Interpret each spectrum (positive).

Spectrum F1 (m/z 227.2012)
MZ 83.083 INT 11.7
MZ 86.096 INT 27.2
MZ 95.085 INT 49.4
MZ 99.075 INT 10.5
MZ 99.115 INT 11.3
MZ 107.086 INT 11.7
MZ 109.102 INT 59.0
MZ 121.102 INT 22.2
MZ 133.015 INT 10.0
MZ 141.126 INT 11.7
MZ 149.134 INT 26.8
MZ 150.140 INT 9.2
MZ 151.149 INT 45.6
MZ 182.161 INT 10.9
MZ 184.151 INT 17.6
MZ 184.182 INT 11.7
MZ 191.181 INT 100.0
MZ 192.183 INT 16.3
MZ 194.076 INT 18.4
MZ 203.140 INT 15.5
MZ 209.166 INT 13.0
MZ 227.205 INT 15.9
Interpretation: Small ions: 151.149 C11H19+, 109.102 C8H13+, 95.085 C7H11+. No confident formula. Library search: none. RT 3.8 min.

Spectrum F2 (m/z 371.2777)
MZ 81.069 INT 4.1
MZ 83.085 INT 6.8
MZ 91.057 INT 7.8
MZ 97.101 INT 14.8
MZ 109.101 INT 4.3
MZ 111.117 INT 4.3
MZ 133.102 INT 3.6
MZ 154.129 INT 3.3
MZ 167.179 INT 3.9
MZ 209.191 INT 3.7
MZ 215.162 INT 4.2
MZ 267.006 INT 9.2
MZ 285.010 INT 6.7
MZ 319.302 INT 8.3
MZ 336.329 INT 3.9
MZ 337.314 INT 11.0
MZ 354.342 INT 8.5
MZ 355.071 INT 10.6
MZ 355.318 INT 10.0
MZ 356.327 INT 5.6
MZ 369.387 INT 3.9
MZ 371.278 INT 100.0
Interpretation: Small ions: 167.179 C12H23+, 133.102 C10H13+, 111.117 C8H15+, 109.101 C8H13+, 97.101 C7H13+, 83.085 C6H11+. No confident formula. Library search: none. RT 5.1 min.

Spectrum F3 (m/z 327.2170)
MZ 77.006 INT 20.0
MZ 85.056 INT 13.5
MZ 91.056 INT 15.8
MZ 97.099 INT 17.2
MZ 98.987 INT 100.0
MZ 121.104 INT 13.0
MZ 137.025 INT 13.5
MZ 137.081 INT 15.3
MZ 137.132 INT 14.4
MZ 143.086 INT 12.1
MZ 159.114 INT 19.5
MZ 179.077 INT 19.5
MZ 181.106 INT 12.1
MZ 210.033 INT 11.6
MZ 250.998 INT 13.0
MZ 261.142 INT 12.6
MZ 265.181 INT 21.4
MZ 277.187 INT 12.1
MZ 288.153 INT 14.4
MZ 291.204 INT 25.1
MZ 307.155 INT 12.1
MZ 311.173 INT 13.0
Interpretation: Small ions: 91.056 C7H7+. Commonly read as 91.056 (benzyl or tropylium), though other structures fit. No confident formula. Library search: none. RT 3.6 min.

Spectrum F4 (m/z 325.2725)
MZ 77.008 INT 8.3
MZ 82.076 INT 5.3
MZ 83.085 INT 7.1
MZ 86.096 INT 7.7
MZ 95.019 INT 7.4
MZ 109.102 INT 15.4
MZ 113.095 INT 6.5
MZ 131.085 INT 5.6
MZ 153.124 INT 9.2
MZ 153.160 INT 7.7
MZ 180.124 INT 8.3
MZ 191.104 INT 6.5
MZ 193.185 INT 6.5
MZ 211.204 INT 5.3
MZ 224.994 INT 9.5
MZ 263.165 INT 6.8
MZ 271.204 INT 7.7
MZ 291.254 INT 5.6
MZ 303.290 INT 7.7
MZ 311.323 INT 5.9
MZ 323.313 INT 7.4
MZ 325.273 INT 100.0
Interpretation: Small ions: 109.102 C8H13+, 86.096 C5H12N+, 83.085 C6H11+. Commonly read as 86.096 (leucine or isoleucine immonium), though other structures fit. No confident formula. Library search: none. RT 6.4 min.

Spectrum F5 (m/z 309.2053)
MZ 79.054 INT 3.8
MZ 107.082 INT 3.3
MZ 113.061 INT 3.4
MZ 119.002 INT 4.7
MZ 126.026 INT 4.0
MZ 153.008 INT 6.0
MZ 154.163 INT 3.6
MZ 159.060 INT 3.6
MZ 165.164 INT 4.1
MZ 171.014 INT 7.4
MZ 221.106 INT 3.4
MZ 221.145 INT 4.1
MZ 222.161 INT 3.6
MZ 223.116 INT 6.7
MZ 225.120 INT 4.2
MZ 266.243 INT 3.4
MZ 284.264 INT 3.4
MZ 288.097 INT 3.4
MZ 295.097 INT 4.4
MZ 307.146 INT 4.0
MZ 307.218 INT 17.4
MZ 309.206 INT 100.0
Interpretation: Small ions: 165.164 C12H21+, 113.061 C6H9O2+. No confident formula. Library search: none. RT 5.5 min.

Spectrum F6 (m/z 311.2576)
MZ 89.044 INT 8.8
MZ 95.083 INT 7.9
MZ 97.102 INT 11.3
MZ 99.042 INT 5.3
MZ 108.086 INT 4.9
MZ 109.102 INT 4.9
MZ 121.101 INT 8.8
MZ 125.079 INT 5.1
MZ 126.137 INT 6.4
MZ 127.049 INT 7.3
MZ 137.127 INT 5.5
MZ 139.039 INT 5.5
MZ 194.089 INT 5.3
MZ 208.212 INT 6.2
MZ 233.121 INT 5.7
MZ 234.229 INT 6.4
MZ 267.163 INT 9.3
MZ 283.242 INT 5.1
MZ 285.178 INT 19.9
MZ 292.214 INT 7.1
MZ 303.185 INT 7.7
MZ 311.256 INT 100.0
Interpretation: Tentative composition C19H35O3+. This scan alone may not settle the call. RT 5.9 min.

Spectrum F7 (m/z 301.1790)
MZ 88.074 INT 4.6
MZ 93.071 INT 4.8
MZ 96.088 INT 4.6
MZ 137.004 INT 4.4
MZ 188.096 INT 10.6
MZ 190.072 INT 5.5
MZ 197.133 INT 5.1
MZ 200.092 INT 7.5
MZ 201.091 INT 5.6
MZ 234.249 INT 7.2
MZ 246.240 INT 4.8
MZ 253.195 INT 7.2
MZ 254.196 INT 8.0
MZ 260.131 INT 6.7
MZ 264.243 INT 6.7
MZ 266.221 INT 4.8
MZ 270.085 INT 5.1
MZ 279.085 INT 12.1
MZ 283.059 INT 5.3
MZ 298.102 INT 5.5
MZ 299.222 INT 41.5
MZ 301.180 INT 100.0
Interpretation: Tentative composition C17H26NaO3+. Another ion of the same compound would help confirm this. RT 4.3 min.

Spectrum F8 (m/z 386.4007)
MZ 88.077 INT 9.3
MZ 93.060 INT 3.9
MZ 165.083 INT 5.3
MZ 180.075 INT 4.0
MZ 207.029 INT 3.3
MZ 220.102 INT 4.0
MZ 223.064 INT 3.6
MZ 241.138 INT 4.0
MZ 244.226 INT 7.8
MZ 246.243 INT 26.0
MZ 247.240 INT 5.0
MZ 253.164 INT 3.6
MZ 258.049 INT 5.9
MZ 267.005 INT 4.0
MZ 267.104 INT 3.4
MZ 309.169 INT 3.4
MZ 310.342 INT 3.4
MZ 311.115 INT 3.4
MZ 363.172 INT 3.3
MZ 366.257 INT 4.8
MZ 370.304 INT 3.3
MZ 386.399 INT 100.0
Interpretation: Tentative composition C24H52NO2+. RT 4.9 min.

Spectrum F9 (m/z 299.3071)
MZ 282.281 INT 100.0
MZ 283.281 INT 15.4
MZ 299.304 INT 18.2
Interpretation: Neutral losses: NH3 to 282.281. Candidate ion formulas, none certain: C18H39N2O+ (score 0.77, explains 45%). If right, neutral C18H38N2O, [M+H]+. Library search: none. RT 4.3 min.

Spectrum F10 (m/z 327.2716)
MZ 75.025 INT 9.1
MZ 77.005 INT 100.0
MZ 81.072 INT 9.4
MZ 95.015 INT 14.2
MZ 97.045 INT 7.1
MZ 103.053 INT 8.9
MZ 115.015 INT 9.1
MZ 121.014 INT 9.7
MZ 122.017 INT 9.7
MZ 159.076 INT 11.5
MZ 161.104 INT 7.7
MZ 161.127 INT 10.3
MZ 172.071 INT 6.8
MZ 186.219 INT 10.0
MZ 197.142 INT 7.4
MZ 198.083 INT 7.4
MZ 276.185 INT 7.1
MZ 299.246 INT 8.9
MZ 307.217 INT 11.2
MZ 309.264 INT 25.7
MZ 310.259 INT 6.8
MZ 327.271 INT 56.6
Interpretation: No confident formula. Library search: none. RT 5.3 min.

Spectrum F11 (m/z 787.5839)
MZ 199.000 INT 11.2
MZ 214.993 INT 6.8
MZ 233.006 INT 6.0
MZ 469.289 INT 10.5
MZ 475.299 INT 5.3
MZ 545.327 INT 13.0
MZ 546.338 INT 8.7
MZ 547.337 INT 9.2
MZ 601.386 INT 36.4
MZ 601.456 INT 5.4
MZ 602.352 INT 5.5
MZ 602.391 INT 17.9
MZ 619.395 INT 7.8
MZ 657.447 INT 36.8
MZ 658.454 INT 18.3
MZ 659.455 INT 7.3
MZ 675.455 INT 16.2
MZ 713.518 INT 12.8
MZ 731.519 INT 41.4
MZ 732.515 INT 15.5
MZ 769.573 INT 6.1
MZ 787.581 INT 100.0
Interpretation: Neutral losses: H2O to 769.573, C4H8 to 731.519. No confident formula. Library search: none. RT 6.5 min.

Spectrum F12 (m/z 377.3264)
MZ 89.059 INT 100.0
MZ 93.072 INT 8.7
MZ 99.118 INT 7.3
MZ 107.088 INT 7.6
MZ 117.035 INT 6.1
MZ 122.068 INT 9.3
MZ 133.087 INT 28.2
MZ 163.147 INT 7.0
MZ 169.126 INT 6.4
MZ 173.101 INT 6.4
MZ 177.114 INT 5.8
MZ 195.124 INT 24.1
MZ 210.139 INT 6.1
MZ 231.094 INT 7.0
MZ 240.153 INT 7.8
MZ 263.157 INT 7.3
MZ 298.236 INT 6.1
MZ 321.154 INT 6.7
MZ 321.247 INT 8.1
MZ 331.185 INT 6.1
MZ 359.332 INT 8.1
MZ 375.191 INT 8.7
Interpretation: Tentative composition C21H45O5+. RT 6.0 min.

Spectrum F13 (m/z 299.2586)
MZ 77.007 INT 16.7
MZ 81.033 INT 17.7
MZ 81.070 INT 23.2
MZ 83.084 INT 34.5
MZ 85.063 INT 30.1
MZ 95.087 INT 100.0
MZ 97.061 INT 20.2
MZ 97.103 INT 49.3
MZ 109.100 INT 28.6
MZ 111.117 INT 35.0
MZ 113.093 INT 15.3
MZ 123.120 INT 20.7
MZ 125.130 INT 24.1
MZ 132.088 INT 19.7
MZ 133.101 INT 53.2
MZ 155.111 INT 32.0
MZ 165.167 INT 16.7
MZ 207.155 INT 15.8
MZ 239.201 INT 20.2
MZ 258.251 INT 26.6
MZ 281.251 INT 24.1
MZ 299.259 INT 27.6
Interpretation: The ion is C18H35O3+. This scan alone may not settle the call. Much of the strong signal is not assigned to this ion. RT 5.4 min.

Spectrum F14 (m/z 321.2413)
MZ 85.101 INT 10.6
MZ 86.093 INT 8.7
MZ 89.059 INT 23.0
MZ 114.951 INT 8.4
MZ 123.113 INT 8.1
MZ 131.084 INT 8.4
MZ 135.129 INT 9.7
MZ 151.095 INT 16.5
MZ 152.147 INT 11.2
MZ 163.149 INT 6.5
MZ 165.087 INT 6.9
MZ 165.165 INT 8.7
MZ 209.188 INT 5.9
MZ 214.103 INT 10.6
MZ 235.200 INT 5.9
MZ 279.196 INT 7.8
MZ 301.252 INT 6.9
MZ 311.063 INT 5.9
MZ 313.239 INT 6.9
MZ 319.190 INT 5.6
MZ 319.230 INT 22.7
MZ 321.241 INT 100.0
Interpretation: The ion is C18H34NaO3+. Another ion of the same compound would help confirm this. RT 5.6 min.

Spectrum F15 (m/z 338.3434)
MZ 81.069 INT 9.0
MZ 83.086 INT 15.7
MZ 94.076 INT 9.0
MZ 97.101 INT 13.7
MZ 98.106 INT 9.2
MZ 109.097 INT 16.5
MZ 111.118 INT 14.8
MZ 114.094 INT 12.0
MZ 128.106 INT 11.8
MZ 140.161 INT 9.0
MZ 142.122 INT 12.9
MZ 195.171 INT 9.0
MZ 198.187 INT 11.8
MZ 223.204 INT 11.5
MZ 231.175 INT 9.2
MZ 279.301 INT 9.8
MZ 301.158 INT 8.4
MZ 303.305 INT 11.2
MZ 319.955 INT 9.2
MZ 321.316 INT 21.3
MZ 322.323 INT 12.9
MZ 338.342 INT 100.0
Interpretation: Tentatively the lipid FA 22:1 amide (C22H43NO, [M+H]+). RT 6.2 min.

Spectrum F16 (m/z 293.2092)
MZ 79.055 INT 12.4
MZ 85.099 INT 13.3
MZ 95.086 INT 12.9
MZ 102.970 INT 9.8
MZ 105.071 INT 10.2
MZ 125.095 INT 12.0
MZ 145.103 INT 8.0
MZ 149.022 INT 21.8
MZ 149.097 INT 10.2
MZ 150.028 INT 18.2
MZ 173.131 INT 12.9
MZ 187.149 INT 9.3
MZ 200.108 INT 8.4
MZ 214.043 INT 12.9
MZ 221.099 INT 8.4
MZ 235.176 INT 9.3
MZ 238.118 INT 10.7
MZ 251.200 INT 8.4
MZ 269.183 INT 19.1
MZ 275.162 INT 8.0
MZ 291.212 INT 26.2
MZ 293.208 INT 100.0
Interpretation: Tentative composition C16H30NaO3+. Another ion of the same compound would help confirm this. RT 4.7 min.

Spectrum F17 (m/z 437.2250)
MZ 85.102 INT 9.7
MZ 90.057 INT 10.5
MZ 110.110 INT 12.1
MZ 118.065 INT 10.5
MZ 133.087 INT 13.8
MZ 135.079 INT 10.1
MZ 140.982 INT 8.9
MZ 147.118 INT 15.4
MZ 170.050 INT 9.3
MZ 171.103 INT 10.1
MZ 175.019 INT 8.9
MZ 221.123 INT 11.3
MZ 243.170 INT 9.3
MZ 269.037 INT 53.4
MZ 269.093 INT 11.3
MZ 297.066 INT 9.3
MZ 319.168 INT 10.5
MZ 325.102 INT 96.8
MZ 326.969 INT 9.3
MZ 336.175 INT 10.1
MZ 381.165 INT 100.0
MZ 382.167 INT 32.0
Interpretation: Small ions: 147.118 C11H15+, 118.065 C8H8N+, 85.102 C6H13+. No confident formula. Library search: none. RT 5.3 min.

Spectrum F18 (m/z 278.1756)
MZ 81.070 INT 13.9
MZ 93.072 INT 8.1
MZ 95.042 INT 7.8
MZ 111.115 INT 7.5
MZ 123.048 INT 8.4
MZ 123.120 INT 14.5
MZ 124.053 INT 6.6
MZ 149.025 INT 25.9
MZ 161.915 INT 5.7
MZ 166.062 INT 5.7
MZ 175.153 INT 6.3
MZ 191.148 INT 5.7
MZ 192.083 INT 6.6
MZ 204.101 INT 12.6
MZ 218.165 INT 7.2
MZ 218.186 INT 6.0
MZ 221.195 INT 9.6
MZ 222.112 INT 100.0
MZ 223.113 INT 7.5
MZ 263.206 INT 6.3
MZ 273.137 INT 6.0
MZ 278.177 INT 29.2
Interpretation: Tentative composition C16H24NO3+. RT 5.4 min.
Peaks: 81.070 C6H9+ | 204.101 C12H14NO2+ | 222.112 C12H16NO3+ | 278.177 C16H24NO3+ (precursor)
Ranked candidates for C16H23NO3 [M+H]+: Pargolol, C#CCOc1ccccc1OCC(O)CNC(C)(C)C: 0.38 | not listed: 0.62

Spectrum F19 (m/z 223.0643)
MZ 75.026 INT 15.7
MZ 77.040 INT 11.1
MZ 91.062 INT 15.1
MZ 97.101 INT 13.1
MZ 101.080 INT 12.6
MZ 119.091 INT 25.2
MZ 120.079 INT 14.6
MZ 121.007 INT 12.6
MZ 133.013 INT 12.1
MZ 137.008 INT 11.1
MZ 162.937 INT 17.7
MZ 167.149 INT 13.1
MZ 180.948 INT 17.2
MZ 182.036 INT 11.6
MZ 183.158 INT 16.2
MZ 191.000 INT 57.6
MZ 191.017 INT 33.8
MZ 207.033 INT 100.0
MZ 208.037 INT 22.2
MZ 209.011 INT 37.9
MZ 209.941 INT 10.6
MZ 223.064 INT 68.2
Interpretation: Small ions: 97.101 C7H13+, 77.040 C6H5+. No confident formula. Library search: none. RT 5.1 min.

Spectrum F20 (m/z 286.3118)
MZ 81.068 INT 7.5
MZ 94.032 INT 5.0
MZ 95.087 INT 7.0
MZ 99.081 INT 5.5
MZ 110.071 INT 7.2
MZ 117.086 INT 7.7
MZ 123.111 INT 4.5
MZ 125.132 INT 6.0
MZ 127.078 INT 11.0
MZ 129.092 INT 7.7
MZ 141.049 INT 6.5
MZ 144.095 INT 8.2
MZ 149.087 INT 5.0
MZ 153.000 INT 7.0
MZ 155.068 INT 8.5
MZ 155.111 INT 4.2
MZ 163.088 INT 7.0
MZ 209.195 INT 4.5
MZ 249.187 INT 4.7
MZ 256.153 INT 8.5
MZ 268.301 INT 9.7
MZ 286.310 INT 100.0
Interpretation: Tentative composition C18H40NO+. RT 4.5 min.

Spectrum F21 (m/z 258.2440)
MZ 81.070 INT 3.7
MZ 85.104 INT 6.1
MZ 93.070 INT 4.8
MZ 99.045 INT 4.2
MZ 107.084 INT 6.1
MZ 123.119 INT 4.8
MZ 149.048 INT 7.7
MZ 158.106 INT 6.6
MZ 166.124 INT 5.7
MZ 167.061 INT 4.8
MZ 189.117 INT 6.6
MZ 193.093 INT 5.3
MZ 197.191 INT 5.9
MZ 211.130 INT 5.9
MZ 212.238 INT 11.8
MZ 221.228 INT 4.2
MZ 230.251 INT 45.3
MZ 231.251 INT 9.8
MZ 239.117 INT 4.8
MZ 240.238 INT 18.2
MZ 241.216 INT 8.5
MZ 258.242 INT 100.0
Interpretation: C15H32NO2+; most likely C15H31NO2 as [M+H]+. No structure assigned. RT 4.8 min.

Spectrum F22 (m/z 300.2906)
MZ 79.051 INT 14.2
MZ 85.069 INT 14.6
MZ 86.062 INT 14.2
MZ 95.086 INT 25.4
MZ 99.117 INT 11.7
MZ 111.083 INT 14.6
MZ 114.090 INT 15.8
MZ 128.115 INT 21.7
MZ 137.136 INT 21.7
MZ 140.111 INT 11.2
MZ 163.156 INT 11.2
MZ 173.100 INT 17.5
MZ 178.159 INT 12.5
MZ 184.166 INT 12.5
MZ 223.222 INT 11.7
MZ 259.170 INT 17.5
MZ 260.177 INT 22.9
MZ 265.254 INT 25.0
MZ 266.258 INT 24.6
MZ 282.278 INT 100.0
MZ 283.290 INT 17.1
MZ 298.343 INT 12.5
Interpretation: The ion is C18H38NO2+. Much of the strong signal is not assigned to this ion. RT 4.8 min.

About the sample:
Species named by the depositors: Homo sapiens
Instrument: maXis
Extract: SPE, 100% methanol elution
Material: culture supernatant
Medium: brain heart infusion broth
Strain: Lactobacillus crispatus EX533959VC07
Method: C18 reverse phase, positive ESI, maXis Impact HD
Setting: aerobic
Dataset: HMP cultures full set
